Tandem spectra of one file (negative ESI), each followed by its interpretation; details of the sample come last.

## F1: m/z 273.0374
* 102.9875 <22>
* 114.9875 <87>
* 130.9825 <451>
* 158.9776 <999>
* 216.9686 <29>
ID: Reads as inorganic or metal-containing ion. Retention 593 s. Energy setting: 30.

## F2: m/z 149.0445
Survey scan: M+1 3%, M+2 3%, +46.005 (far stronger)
* 69.7304 <268>
* 72.3527 <225>
* 73.0280 <271> C3H5O2-
* 89.0229 <999> C3H5O3-
* 137.7659 <253>
* 149.0453 <428> C5H9O5- precursor
ID: Tentative composition C5H9O5-. This scan alone may not settle the call. Retention 575 s. Energy setting: 30.

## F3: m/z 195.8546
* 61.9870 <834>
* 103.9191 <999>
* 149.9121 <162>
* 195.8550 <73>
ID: Reads as inorganic or metal-containing ion. Retention 607 s. Energy setting: 30.

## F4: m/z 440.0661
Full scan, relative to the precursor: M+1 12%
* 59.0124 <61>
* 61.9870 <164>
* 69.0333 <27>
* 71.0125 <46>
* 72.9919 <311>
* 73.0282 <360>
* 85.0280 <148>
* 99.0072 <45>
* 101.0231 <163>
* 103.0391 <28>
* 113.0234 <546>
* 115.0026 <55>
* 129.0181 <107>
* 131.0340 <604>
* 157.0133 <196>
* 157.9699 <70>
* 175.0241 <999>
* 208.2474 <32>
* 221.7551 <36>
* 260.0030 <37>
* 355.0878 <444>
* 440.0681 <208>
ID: Candidate ion formulas, none certain: C18H18NO10S-, score 0.61. Under C18H18NO10S-: main product ions: 175.0241 C6H7O6-, 157.0133 C6H5O5-, 131.0340 C5H7O4-, 129.0181 C5H5O4-, 115.0026 C4H3O4-, 113.0234 C5H5O3-, 101.0231 C4H5O3-, 99.0072 C4H3O3-, 85.0280 C4H5O2-, 73.0282 C3H5O2-, 72.9919 C2HO3-, 71.0125 C3H3O2-, 59.0124 C2H3O2-. Retention 585 s. Energy setting: 30.

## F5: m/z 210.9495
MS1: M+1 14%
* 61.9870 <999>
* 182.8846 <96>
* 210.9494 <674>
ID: Reads as inorganic or metal-containing ion. Retention 774 s. Energy setting: 30.

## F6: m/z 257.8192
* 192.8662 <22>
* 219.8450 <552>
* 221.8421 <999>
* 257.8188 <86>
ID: Reads as inorganic or metal-containing ion. Retention 827 s. Energy setting: 30.

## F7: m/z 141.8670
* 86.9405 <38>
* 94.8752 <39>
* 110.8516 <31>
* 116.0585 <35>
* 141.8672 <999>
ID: Reads as inorganic or metal-containing ion. Retention 734 s. Energy setting: 30.

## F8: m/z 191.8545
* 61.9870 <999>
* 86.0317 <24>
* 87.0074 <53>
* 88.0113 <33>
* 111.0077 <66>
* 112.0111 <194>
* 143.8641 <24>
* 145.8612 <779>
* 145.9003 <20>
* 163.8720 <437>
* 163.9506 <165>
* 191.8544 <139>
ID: Unassigned. The spectrum may be mixed. Retention 738 s. Energy setting: 30.

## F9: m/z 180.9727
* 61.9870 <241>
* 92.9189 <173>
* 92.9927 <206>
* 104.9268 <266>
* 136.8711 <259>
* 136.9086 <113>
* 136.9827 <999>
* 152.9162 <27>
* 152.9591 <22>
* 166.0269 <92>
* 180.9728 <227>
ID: Reads as inorganic or metal-containing ion. Retention 623 s. Energy setting: 30.

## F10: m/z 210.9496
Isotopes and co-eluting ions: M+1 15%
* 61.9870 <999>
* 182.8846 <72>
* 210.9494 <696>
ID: Reads as inorganic or metal-containing ion. Retention 815 s. Energy setting: 30.

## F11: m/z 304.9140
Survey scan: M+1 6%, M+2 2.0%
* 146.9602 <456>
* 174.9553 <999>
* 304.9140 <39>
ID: Reads as inorganic or metal-containing ion. This scan alone may not settle the call. Retention 613 s. Energy setting: 30.

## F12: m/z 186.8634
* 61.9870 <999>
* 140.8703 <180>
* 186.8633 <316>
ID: Reads as inorganic or metal-containing ion. Retention 605 s. Energy setting: 30.

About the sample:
Source: Arabidopsis thaliana
Instrument: Thermo Q Exactive HF hybrid Orbitrap
Preparation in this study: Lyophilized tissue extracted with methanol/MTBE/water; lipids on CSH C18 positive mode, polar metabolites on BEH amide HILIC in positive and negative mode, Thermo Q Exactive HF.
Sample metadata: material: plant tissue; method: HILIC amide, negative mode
Title: Arabidopsis Nit1 knockout metabolomics
